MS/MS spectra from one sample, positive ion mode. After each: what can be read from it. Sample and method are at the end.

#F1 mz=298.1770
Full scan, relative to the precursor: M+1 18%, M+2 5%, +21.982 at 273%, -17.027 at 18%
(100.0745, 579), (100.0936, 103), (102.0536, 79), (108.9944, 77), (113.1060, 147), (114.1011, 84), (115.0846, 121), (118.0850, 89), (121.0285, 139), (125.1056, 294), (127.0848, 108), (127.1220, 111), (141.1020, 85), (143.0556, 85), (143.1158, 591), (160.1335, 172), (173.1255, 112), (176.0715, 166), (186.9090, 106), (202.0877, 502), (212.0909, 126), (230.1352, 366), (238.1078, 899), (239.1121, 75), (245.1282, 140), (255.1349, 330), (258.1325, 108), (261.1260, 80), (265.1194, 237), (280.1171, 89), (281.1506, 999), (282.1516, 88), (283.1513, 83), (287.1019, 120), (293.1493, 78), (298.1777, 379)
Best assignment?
Tentative formulas, best first: C11H28N3O4S+ 0.75. Top candidate: [M+H]+ of C11H27N3O4S. If C11H28N3O4S+: fragments: 281.1506 C11H25N2O4S+, 255.1349 C9H23N2O4S+, 238.1078 C9H20NO4S+, 202.0877 C9H16NO2S+, 143.1158 C7H15N2O+, 141.1020 C7H13N2O+, 127.1220 C7H15N2+, 127.0848 C6H11N2O+, 125.1056 C7H13N2+, 118.0850 C5H12NO2+, 114.1011 C5H12N3+, 113.1060 C6H13N2+, 108.9944 C2H5O3S+, 102.0536 C4H8NO2+, 100.0745 C5H10NO+. Losses from the precursor: NH3 to 281.1506. RT 6.9 min. CE 21.

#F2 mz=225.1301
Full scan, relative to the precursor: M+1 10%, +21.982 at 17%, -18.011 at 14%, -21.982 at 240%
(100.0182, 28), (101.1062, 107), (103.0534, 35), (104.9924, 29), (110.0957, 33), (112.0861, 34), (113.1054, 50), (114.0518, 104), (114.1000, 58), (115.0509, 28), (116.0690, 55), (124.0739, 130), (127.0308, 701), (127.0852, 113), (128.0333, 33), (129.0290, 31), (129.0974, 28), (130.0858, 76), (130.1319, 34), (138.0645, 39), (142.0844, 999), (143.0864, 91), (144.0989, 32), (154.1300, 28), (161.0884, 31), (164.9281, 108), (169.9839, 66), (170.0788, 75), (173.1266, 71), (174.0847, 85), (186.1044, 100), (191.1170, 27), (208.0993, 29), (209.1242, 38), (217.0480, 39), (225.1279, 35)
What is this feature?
Best ion formula, uncertain: C8H18N4NaO2+. Another ion of the same compound would help confirm this. (p = 0.79). RT 6.9 min. CE 16.
Annotated peaks: 101.1062 C5H13N2+ | 113.1054 C6H13N2+ | 114.0518 C3H9NNaO2+ | 116.0690 C5H10NO2+ | 124.0739 C7H10NO+ | 127.0852 C6H11N2O+ loss of C2H7N2NaO | 130.0858 C6H12NO2+ loss of C2H6N3Na | 142.0844 C7H12NO2+ loss of CH6N3Na | 173.1266 C8H17N2O2+ loss of HN2Na | 225.1279 C8H18N4NaO2+ (precursor)

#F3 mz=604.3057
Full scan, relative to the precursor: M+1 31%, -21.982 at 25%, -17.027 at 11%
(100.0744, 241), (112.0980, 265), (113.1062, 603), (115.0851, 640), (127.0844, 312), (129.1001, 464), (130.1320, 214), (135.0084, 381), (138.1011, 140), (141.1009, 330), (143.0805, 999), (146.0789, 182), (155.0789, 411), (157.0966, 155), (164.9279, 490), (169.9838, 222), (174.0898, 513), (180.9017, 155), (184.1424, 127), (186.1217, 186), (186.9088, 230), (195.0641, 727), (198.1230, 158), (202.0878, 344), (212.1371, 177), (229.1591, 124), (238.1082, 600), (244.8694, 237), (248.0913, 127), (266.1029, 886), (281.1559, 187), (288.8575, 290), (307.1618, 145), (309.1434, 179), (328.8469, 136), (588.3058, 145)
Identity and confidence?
Low-mass fragments fit 143.0805 C6H11N2O2+, 138.1011 C7H12N3+, 130.1320 C6H16N3+, 115.0851 C5H11N2O+, 113.1062 C6H13N2+. RT 6.9 min. CE 46.

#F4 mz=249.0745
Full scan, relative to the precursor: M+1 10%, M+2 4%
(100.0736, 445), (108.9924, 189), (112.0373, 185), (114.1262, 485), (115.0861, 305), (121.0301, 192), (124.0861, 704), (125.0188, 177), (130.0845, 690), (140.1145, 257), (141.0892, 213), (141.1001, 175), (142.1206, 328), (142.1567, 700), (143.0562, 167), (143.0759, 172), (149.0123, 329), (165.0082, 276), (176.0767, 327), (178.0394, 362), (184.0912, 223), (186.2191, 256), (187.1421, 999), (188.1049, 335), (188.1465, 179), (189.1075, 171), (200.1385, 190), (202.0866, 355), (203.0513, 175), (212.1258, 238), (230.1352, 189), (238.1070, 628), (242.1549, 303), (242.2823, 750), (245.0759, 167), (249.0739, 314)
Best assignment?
Low-mass fragments fit 115.0861 C5H11N2O+. RT 6.9 min. CE 17.

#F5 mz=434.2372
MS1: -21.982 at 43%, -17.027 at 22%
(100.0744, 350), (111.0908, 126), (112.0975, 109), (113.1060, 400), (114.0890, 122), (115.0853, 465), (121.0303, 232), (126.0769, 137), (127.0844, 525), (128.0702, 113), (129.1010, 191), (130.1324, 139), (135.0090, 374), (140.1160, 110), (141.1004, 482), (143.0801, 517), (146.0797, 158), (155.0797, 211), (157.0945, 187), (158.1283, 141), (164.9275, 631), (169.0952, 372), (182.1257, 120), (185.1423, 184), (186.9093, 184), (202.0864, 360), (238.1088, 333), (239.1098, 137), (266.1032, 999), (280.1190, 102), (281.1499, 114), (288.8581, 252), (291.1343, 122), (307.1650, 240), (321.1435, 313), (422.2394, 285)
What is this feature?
Low-mass fragments fit 146.0797 C6H12NO3+, 143.0801 C6H11N2O2+, 130.1324 C6H16N3+, 128.0702 C6H10NO2+, 115.0853 C5H11N2O+, 113.1060 C6H13N2+, 111.0908 C6H11N2+. RT 6.9 min. CE 32.

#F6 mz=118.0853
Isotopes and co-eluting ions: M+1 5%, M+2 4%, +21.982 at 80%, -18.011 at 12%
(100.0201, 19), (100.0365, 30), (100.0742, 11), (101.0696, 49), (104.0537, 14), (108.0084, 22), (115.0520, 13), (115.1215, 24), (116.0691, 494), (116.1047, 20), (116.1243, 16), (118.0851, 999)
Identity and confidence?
The ion is C5H12NO2+. This scan alone may not settle the call. RT 6.9 min. CE 7.

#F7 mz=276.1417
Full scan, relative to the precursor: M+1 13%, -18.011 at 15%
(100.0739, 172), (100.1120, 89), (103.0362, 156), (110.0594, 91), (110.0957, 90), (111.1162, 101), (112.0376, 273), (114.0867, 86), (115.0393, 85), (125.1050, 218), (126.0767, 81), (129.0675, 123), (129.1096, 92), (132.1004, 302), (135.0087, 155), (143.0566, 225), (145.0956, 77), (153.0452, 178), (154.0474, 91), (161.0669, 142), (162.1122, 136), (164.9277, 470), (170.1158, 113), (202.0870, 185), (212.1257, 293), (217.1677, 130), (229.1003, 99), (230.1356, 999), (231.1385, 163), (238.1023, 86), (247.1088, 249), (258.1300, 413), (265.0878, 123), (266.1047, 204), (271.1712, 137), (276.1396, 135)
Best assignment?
Best ion formula, uncertain: C12H22NO6+. (p = 0.79). RT 6.9 min. CE 20.
Annotated peaks: 100.0739 C5H10NO+ | 100.1120 C6H14N+ | 110.0594 C6H8NO+ | 110.0957 C7H12N+ | 111.1162 C8H15+ | 112.0376 C5H6NO2+ | 132.1004 C6H14NO2+ | 170.1158 C9H16NO2+ | 212.1257 C11H18NO3+ loss of CH2O2 + H2O | 230.1356 C11H20NO4+ loss of CH2O2 | 258.1300 C12H20NO5+ loss of H2O | 276.1396 C12H22NO6+ (precursor)

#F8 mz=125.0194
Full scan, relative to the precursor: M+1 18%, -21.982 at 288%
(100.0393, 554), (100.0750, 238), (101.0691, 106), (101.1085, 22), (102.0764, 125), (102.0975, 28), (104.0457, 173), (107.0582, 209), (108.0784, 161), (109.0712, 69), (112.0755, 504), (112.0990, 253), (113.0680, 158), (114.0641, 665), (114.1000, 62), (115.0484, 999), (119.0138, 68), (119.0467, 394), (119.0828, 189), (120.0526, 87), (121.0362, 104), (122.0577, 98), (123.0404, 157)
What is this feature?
No annotation. RT 7.0 min. CE 8.

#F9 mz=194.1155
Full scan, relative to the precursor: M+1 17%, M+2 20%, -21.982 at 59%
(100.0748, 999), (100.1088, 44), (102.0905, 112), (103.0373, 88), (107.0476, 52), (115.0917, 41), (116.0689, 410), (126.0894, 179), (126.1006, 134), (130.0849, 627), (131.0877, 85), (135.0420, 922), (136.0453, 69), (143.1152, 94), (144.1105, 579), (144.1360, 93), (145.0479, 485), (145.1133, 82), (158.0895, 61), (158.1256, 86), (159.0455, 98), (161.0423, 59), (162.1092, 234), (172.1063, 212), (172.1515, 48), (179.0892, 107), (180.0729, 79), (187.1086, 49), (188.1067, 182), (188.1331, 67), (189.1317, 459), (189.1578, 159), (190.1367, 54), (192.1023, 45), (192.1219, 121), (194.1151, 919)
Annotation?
Best ion formula, uncertain: C11H16NO2+. The call may need more than this one scan. (p = 0.60). RT 7.0 min. CE 13.
Annotated peaks: 100.0748 C5H10NO+ loss of C6H6O | 102.0905 C5H12NO+ loss of C6H4O | 107.0476 C7H7O+ loss of C4H9NO | 116.0689 C5H10NO2+ loss of C6H6 | 126.0894 C7H12NO+ loss of C4H4O | 130.0849 C6H12NO2+ loss of C5H4 | 135.0420 C8H7O2+ loss of C3H9N | 194.1151 C11H16NO2+ (precursor)

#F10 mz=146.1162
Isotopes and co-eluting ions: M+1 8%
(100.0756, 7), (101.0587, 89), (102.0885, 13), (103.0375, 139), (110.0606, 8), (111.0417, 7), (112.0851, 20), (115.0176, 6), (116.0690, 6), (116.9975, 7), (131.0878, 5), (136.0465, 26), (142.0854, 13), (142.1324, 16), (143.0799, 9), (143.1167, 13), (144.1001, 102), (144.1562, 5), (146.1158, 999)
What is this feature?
Best ion formula, uncertain: C7H16NO2+. This scan alone may not settle the call. RT 7.0 min. CE 9.

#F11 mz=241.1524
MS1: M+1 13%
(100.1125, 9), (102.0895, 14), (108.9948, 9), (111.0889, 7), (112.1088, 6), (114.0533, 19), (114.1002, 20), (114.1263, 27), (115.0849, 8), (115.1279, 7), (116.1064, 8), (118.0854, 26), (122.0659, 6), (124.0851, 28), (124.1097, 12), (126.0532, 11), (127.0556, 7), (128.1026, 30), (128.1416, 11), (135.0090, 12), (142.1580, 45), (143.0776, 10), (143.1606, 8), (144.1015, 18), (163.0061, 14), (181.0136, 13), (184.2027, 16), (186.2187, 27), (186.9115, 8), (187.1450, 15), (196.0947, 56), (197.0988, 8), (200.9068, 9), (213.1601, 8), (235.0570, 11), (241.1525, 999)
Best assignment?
Best ion formula, uncertain: C12H21N2O3+. The call may need more than this one scan. RT 7.0 min. CE 17.

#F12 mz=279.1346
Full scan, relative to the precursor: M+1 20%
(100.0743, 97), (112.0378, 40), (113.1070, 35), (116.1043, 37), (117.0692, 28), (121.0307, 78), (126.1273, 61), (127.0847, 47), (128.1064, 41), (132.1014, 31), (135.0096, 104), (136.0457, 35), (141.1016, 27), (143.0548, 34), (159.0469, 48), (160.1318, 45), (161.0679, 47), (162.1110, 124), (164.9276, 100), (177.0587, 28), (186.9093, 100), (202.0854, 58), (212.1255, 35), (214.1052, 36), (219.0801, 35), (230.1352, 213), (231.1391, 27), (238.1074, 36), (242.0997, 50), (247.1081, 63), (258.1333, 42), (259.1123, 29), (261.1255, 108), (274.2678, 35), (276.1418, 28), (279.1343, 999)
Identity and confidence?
Losses from the precursor: CH4O to 247.1081. Low-mass fragments fit 141.1016 C7H13N2O+, 132.1014 C6H14NO2+, 128.1064 C7H14NO+, 126.1273 C8H16N+, 117.0692 C9H9+, 113.1070 C6H13N2+. RT 7.0 min. CE 20.

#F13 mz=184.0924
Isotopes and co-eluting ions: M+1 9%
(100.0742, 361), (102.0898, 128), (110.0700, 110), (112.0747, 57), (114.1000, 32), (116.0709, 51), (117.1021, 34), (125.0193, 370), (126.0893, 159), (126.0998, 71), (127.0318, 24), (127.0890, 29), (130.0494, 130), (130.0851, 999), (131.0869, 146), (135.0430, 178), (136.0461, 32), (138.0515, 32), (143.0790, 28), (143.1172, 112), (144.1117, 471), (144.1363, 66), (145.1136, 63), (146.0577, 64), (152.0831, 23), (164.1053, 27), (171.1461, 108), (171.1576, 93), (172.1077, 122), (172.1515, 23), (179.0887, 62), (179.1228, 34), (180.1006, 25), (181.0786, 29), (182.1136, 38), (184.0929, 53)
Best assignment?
Likely formula C7H15NO3 ([M+Na]+, ion C7H15NNaO3+). Another ion of the same compound would help confirm this. (p = 0.75). RT 7.1 min. CE 12.
Annotated peaks: 100.0742 C5H10NO+ loss of C2H5NaO2 | 102.0898 C5H12NO+ loss of C2H3NaO2 | 112.0747 C6H10NO+ loss of CH5NaO2 | 125.0193 C4H6NaO3+ loss of C3H9N | 130.0851 C6H12NO2+ loss of CH3NaO | 184.0929 C7H15NNaO3+ (precursor)

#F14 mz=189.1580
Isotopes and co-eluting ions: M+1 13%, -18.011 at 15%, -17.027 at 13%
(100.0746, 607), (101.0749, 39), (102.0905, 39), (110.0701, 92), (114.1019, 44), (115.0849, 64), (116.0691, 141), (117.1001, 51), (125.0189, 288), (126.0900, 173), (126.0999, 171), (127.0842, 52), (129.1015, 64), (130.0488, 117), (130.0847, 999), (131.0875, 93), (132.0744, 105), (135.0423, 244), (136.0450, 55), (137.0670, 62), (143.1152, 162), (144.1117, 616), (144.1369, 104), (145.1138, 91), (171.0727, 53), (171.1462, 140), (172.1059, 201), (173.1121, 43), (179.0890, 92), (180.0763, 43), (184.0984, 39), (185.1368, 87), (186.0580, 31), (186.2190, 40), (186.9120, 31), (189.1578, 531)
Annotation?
Best ion formula, uncertain: C9H21N2O2+. This scan alone may not settle the call. RT 7.1 min. CE 13.

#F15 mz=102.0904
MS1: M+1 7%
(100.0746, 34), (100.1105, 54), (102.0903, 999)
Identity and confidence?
Best ion formula, uncertain: C5H12NO+. RT 7.1 min. CE 5.7.

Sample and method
Sample origin: Homo sapiens
Instrument: Agilent 6550 QTOF
Clinical group: unexplained infertility
Method: HILIC positive mode
Material: follicular fluid
Sample: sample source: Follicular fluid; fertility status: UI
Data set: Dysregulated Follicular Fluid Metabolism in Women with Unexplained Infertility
